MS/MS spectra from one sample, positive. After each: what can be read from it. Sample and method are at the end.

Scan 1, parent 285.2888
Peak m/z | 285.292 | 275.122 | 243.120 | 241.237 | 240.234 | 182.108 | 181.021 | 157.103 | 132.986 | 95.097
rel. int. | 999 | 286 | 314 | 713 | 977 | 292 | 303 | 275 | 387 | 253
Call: Composition C17H37N2O+; not identified further. This scan alone may not settle the call. Much of the strong signal is not assigned to this ion. Eluted at 293 s.

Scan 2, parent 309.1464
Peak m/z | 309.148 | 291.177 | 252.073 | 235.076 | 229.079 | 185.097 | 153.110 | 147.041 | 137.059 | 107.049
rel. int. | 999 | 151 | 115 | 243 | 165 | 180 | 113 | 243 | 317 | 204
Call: Ion formula probably C20H21O3+. This scan alone may not settle the call. Eluted at 296 s.

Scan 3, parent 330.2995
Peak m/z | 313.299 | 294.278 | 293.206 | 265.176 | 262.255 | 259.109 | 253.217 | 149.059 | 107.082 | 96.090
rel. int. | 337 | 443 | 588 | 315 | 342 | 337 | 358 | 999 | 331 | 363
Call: Losses from the precursor: 2 H2O to 294.278. Fragments: 294.278 C19H36NO+, 262.255 C18H32N+, 253.217 C16H29O2+. Ion formula probably C19H40NO3+. Much of the strong signal is not assigned to this ion. Eluted at 312 s.

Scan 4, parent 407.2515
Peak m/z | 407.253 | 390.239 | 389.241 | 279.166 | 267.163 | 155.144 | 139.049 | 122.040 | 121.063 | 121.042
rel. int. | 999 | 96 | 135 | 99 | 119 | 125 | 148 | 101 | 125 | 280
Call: Losses from the precursor: H2O to 389.241. Fragments with one fitting formula: 155.144 C10H19O+. Formula: undetermined. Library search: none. Eluted at 312 s.

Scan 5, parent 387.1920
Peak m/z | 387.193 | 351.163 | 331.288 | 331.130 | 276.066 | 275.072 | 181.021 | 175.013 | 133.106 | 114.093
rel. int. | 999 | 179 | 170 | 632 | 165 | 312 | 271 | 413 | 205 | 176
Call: Losses from the precursor: C4H8 to 331.130. Ion formula probably C21H27N2O5+. This scan alone may not settle the call. Eluted at 316 s.

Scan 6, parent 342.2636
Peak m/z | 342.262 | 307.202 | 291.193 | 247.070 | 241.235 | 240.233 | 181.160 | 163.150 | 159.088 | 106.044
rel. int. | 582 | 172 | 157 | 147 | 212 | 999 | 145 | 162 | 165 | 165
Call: Peaks explained: 240.233 C15H30NO+, 181.160 C12H21O+. Ion formula probably C19H36NO4+. Much of the strong signal is not assigned to this ion. Eluted at 294 s.

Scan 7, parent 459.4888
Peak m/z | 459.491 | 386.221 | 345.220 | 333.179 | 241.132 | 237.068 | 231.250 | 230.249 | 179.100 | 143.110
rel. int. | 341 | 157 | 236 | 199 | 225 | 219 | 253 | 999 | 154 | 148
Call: Ion formula probably C28H63N2O2+. This scan alone may not settle the call. Much of the strong signal is not assigned to this ion. Eluted at 310 s.

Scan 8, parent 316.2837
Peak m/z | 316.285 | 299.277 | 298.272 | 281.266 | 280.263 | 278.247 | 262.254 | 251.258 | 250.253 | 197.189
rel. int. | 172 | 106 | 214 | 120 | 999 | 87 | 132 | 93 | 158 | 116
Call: Losses from the precursor: H2O to 298.272, 2 H2O to 280.263. Main product ions: 298.272 C18H36NO2+, 280.263 C18H34NO+, 262.254 C18H32N+, 250.253 C17H32N+. Ion formula probably C18H38NO3+. Eluted at 298 s.

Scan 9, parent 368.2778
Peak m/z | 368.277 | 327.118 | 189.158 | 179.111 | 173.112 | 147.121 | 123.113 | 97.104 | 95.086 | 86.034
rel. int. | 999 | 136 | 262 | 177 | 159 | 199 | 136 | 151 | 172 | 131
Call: Ion formula probably C21H38NO4+. This scan alone may not settle the call. Much of the strong signal is not assigned to this ion. Eluted at 312 s.

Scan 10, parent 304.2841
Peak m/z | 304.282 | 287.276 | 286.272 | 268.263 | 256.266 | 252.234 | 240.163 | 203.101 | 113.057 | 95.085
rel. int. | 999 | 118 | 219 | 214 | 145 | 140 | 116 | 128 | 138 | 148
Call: Losses from the precursor: H2O to 286.272, 2 H2O to 268.263. Assigned ions: 286.272 C17H36NO2+, 268.263 C17H34NO+. Ion formula probably C17H38NO3+. Eluted at 310 s.

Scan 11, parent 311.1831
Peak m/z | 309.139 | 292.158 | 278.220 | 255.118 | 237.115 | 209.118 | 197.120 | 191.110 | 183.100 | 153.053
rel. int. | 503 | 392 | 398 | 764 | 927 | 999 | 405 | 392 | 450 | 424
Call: Losses from the precursor: C4H8 to 255.118. Formula: undetermined. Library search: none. Eluted at 301 s.

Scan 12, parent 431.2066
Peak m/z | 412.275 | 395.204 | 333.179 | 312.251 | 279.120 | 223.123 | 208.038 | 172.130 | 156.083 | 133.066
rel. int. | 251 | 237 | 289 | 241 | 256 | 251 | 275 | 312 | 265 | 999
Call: Ion formula probably C24H31O7+. Much of the strong signal is not assigned to this ion. Eluted at 315 s.

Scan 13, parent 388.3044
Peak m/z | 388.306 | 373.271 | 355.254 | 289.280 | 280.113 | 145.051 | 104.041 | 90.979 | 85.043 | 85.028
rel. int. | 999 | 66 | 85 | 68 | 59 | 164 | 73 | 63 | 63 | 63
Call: Ion formula probably C21H42NO5+. This scan alone may not settle the call. Eluted at 306 s.

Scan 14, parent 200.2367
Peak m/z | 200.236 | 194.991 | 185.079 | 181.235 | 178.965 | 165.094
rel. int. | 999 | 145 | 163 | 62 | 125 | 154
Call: Ion formula probably C13H30N+. This scan alone may not settle the call. Eluted at 300 s.

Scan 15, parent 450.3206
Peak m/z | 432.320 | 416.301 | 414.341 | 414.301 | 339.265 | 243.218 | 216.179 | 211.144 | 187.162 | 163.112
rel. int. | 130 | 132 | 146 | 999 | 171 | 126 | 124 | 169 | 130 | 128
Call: Losses from the precursor: 2 H2O to 414.301. Fragment formulas: 414.301 C26H40NO3+, 339.265 C24H35O+. Tentatively glycodeoxycholic acid, CC(CCC(=O)NCC(=O)O)C1CCC2C3CCC4CC(O)CCC4(C)C3CC(O)C12C (C26H43NO5, [M+H]+). Much of the strong signal is not assigned to this ion. Eluted at 298 s.

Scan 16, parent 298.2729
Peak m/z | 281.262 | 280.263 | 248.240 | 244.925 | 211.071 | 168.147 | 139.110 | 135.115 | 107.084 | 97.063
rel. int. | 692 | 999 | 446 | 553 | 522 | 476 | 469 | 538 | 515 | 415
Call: Losses from the precursor: H2O to 280.263. Ion formula probably C18H36NO2+. Much of the strong signal is not assigned to this ion. Eluted at 299 s.

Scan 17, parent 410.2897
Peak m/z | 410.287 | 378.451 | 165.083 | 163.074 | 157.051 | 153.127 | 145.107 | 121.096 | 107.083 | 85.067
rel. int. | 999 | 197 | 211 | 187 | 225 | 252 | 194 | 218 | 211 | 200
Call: Main product ions: 163.074 C10H11O2+, 153.127 C10H17O+. Ion formula probably C23H40NO5+. Much of the strong signal is not assigned to this ion. Eluted at 281 s.

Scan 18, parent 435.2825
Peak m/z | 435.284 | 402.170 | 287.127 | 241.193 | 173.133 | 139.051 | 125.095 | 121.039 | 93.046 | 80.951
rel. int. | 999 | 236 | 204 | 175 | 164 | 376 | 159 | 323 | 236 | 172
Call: Fragments with one fitting formula: 173.133 C13H17+. Candidate ion formulas, none certain: C24H39N2O5+ 0.14. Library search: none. Eluted at 294 s.

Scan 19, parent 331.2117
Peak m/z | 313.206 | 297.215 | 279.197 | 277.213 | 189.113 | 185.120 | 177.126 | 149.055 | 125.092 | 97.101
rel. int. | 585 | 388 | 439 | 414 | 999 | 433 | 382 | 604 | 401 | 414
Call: Fragments with one fitting formula: 97.101 C7H13+. Formula: undetermined. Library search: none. Eluted at 292 s.

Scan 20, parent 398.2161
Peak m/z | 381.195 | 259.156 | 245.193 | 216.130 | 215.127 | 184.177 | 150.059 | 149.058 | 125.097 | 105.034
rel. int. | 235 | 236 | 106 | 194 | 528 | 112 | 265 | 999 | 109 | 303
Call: Fragments with one fitting formula: 125.097 C8H13O+. Formula: undetermined. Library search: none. Eluted at 309 s.

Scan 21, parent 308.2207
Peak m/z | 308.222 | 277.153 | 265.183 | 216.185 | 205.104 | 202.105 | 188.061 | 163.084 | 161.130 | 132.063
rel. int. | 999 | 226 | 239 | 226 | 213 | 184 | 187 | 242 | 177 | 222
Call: Ion formula probably C18H30NO3+. This scan alone may not settle the call. Much of the strong signal is not assigned to this ion. Eluted at 291 s.

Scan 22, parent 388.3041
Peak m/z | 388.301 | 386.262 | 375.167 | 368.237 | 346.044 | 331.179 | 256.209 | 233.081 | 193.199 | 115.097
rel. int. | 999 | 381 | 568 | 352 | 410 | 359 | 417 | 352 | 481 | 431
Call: Formula: undetermined. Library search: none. Eluted at 283 s.

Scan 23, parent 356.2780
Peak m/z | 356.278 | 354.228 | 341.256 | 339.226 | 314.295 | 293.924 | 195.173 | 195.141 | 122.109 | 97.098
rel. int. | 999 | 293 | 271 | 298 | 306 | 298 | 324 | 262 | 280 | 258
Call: Ion formula probably C20H38NO4+. This scan alone may not settle the call. Much of the strong signal is not assigned to this ion. Eluted at 305 s.

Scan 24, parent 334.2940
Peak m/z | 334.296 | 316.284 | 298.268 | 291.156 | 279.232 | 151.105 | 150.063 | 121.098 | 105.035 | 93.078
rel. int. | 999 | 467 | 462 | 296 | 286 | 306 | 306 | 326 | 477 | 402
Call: Losses from the precursor: H2O to 316.284. Ion formula probably C18H40NO4+. This scan alone may not settle the call. Much of the strong signal is not assigned to this ion. Eluted at 298 s.

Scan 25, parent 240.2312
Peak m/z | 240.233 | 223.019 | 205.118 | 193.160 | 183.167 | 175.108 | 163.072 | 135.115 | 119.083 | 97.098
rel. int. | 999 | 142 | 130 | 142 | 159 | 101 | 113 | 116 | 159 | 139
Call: Ion formula probably C15H30NO+. Possibly formed in the source. Much of the strong signal is not assigned to this ion. Eluted at 287 s.

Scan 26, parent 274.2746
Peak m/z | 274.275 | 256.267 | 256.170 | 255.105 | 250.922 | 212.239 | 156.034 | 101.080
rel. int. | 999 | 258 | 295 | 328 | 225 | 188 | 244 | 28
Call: Ion formula probably C16H36NO2+. Eluted at 289 s.

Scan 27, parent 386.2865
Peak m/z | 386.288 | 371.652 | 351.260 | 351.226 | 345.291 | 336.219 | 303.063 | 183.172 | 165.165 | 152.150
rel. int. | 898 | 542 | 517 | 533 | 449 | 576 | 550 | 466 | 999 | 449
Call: Ion formula probably C21H40NO5+. This scan alone may not settle the call. Much of the strong signal is not assigned to this ion. Eluted at 297 s.

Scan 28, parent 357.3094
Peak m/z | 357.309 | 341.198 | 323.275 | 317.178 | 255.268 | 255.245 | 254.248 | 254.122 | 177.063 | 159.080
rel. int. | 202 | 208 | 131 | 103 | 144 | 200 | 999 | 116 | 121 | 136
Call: Candidate ion formulas, none certain: C20H41N2O3+ 0.12. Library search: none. Eluted at 303 s.

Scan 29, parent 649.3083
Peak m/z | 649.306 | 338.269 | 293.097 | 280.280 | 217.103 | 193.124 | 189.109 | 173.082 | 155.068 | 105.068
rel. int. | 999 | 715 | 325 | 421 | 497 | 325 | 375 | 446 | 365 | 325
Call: Ion formula probably C30H49O15+. Another ion of the same compound would help confirm this. Much of the strong signal is not assigned to this ion. Eluted at 298 s.

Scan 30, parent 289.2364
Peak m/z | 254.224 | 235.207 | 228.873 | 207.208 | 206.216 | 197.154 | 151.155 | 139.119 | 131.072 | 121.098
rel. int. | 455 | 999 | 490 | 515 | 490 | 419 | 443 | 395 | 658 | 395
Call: Ion formula probably C16H33O4+. Much of the strong signal is not assigned to this ion. Eluted at 315 s.

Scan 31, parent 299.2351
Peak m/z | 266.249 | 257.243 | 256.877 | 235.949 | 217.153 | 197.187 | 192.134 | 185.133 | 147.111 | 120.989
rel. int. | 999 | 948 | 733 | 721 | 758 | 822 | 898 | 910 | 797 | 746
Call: Formula: undetermined. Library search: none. Eluted at 282 s.

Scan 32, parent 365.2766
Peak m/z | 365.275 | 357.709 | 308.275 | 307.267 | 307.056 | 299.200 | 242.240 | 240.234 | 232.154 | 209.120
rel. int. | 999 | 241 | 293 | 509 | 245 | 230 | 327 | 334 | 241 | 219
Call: Ion formula probably C19H38N2NaO3+. This scan alone may not settle the call. Much of the strong signal is not assigned to this ion. Eluted at 287 s.

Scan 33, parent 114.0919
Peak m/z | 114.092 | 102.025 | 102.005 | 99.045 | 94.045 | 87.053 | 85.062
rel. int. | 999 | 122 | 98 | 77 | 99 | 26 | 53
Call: Ion formula probably C6H12NO+. Eluted at 294 s.

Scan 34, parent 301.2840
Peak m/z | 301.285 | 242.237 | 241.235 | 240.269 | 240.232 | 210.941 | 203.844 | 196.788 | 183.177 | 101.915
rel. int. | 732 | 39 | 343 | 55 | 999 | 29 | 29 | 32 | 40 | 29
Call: C17H37N2O2+; most likely C17H36N2O2 as [M+H]+. No structure assigned. This scan alone may not settle the call. Eluted at 289 s.
Candidates, with the chance of each: lauramidopropyl dimethylamine oxide, CCCCCCCCCCCC(=O)NCCC[N+](C)(C)[O-] as [M+H]+ 0.23 | N-[3-(2-aminoethoxy)propyl]dodecanamide, CCCCCCCCCCCC(=O)NCCCOCCN as [M+H]+ 0.06 | 3-(dodecanoylamino)propyl-hydroxy-dimethylazanium, CCCCCCCCCCCC(=O)NCCC[N+](C)(C)O as [M]+ 0.05 | N-[3-(1-hydroxyethylamino)propyl]dodecanamide, CCCCCCCCCCCC(=O)NCCCNC(C)O as [M+H]+ 0.04 | N-[3-(2-hydroxyethylamino)propyl]dodecanamide, CCCCCCCCCCCC(=O)NCCCNCCO as [M+H]+ 0.04 | not listed 0.58

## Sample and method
Organism: Homo sapiens
Acquired on: maXis
This injection: treatment: common beauty products applied; method: C18 positive ESI, maXis Q-TOF; clinical group: healthy; time: week 6.5; material: skin swab, Face
Data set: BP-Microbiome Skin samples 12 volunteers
